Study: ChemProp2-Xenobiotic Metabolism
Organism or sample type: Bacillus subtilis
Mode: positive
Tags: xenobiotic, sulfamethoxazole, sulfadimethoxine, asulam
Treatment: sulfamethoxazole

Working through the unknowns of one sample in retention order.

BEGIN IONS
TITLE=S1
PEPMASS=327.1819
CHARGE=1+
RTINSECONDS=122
74.0972 19 C4H12N+
84.0815 42 C5H10N+
130.0654 100 C9H8N+ loss of C9H15N3O2
164.0710 19 C9H10NO2+ loss of C9H13N3
181.0977 23 C9H13N2O2+ loss of C9H10N2
198.1239 19 C9H16N3O2+ loss of C9H7N
213.1381 13 C14H17N2+ loss of C4H6N2O2
226.0980 19 C13H12N3O+ loss of C5H11NO
268.1448 18 C16H18N3O+ loss of C2H5NO
327.1828 34 C18H23N4O2+ (precursor)
END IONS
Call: Best ion formula, uncertain: C18H23N4O2+. This scan alone may not settle the call.

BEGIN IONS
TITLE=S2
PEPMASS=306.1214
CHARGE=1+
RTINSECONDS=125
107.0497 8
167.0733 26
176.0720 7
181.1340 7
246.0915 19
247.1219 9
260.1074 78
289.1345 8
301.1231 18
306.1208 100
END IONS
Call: Composition C16H17N3NaO2+; not identified further. Another ion of the same compound would help confirm this.

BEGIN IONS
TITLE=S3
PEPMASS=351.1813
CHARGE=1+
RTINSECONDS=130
72.0814 8 C4H10N+
183.0921 10 C12H11N2+ loss of C8H12N2O2
195.0913 6 C13H11N2+ loss of C7H12N2O2
207.0919 21 C14H11N2+ loss of C6H12N2O2
224.1188 14 C14H14N3+ loss of C6H9NO2
236.1179 8 C15H14N3+ loss of C5H9NO2
252.1140 7 C15H14N3O+ loss of C5H9NO
280.1078 16 C16H14N3O2+ loss of C4H9N
334.1550 37 C20H20N3O2+ loss of NH3
351.1817 100 C20H23N4O2+ (precursor)
END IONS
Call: Best ion formula, uncertain: C20H23N4O2+.

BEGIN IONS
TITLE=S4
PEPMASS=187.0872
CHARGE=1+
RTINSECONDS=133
142.0653 5 C10H8N+ loss of CH3NO
144.0808 16 C10H10N+ loss of HNCO
156.0114 4
159.0920 5 C10H11N2+ loss of CO
160.1123 11
169.0764 13 C11H9N2+ loss of H2O
170.0600 7 C11H8NO+ loss of NH3
170.0967 7
173.0235 5
187.0868 100 C11H11N2O+ (precursor)
END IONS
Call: Ion C11H11N2O+, likely [M+H]+ of C11H10N2O; structure open.
Structure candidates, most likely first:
  Tryptophan, NC(Cc1c[nH]c2ccccc12)C(=O)O as [M+H-H2O]+ (0.08)
  Oxonoreleagnine, OC1=NCCc2c1[nH]c1ccccc21 as [M+H]+ (0.06)
  O=C1NCCc2c[nH]c3cccc1c23 as [M+H]+ (0.04)
  something else (0.82)

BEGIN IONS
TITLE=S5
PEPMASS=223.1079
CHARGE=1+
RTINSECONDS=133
69.0342 27 C4H5O+ loss of C7H10N2O2
82.0656 6 C5H8N+ loss of C6H7NO3
84.0450 10 C4H6NO+ loss of C7H9NO2
84.0812 7 C5H10N+ loss of C6H5NO3
86.0605 7 C4H8NO+ loss of C7H7NO2
112.0396 20 C5H6NO2+ loss of C6H9NO
130.0501 100 C5H8NO3+ loss of C6H7N
138.0549 7 C7H8NO2+ loss of C4H7NO
150.1278 10
195.1130 77 C10H15N2O2+ loss of CO
END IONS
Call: Best ion formula, uncertain: C11H15N2O3+.

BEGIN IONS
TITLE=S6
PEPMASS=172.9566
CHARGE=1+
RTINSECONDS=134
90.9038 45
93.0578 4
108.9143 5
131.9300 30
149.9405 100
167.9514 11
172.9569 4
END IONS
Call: Reads as inorganic or metal-containing ion.

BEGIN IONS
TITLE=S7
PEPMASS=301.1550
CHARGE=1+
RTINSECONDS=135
70.0659 20 C4H8N+
121.0652 4
131.0492 4 C9H7O+ loss of C8H14N2O2
133.0318 4
158.0967 7 C11H12N+ loss of C6H9NO3
176.1072 100 C11H14NO+ loss of C6H7NO2
190.0355 4
210.1001 4
215.1182 4 C13H15N2O+ loss of C4H6O2
301.1547 23 C17H21N2O3+ (precursor)
END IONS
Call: Ion C17H21N2O3+, likely [M+H]+ of C17H20N2O3; structure open.

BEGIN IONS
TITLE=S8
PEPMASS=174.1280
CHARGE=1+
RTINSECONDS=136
92.9003 8
105.0702 7 C8H9+ loss of C4H7N
117.0701 7 C9H9+ loss of C3H7N
118.0656 19 C8H8N+ loss of C4H8
132.0810 20 C9H10N+ loss of C3H6
133.9268 7
146.0603 11
150.9422 7
151.9378 22
174.1279 100 C12H16N+ (precursor)
END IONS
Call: Ion C12H16N+, likely [M+H]+ of C12H15N; structure open.
